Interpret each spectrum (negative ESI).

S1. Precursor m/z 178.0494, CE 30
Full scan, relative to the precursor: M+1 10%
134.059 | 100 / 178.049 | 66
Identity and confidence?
Likely formula C9H9NO3 ([M-H]-, ion C9H8NO3-). A better scan would help confirm this. RT = 3.1 min.
Assigned peaks: 134.059: C8H8NO- loss of CO2; 178.049: precursor
Possible structures for C9H9NO3 [M-H]- (probability): Hippuric acid, O=C(O)CNC(=O)c1ccccc1 (0.13); 4-Acetamidobenzoic acid, CC(=O)Nc1ccc(C(=O)O)cc1 (0.09); something else (0.78)

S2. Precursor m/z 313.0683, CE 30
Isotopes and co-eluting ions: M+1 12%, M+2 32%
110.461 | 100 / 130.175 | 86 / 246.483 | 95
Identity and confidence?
Best ion formula, uncertain: C11H18ClO8-. Another ion of the same compound would help confirm this. Some main peaks are unassigned, so the spectrum may be mixed. RT = 3.4 min

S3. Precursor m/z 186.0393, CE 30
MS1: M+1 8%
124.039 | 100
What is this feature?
Best ion formula, uncertain: C7H8NO5-. A better scan would help confirm this. RT = 3.1 min.
Assigned peaks: 124.039: C6H6NO2- loss of CH2O3

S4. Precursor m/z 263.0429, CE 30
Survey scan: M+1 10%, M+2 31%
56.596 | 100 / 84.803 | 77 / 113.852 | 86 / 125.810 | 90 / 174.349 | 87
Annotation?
Ion formula C9H12ClN2O5-; adduct and structure open. Another ion of the same compound would help confirm this. Some main peaks are unassigned, so the spectrum may be mixed. RT = 3.3 min

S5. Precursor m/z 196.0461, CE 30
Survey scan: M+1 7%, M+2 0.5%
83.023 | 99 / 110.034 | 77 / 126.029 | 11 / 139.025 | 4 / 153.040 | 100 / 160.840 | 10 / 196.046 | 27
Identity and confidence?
Losses from the precursor: HNCO to 153.040. Ranked ion formulas (unconfirmed): C6H6N5O3- 0.72. If right, neutral C6H7N5O3, [M-H]-. Assuming C6H6N5O3-: assigned ions: 153.040 C5H5N4O2-, 126.029 C4H4N3O2-, 110.034 C4H4N3O-, 83.023 C3H3N2O-. RT = 3.3 min

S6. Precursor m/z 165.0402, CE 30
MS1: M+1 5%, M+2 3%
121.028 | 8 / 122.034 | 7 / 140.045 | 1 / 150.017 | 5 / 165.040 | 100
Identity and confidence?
Likely formula C6H6N4O2 ([M-H]-, ion C6H5N4O2-). RT = 3.4 min.
Assigned peaks: 121.028: C5H3N3O-•; 122.034: C5H4N3O- loss of HNCO; 165.040: precursor
Possible structures for C6H6N4O2 [M-H]- (probability): 7-methylxanthine, Cn1cnc2nc(O)nc(O)c21 (0.27); 3-Methylxanthine, Cn1c(=O)[nH]c(=O)c2[nH]cnc21 (0.04); something else (0.69)

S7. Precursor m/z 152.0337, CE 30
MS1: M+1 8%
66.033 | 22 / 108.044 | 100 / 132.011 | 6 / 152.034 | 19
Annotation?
Likely formula C7H7NO3 ([M-H]-, ion C7H6NO3-). RT = 3.4 min.
Assigned peaks: 66.033: C4H4N- loss of C3H2O3; 108.044: C6H6NO- loss of CO2; 152.034: precursor
Possible structures for C7H7NO3 [M-H]- (probability): 4-aminosalicylic acid, Nc1ccc(C(=O)O)c(O)c1 (0.14); 3-amino-5-hydroxybenzoic acid, Nc1cc(O)cc(C(=O)O)c1 (0.09); 5-acetyl-1H-pyrrole-3-carboxylic acid, CC(=O)c1cc(C(=O)O)c[nH]1 (0.07); 7-oxo-1-azabicyclo[3.2.0]hept-2-ene-2-carboxylic acid, O=C(O)C1=CCC2CC(=O)N12 (0.04); CC(=O)c1c[nH]cc1C(=O)O (in silico) (0.03); something else (0.63)

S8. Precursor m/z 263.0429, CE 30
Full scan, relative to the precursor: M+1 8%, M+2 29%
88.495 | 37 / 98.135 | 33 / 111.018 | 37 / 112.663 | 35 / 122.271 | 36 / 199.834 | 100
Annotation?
Best ion formula, uncertain: C9H12ClN2O5-. Some main peaks are unassigned, so the spectrum may be mixed. RT = 3.3 min

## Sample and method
Instrument: Thermo Q Exactive Plus Orbitrap
Method: HILIC, negative mode
Run type: pooled QC
Run details: material: Jejunum
Title: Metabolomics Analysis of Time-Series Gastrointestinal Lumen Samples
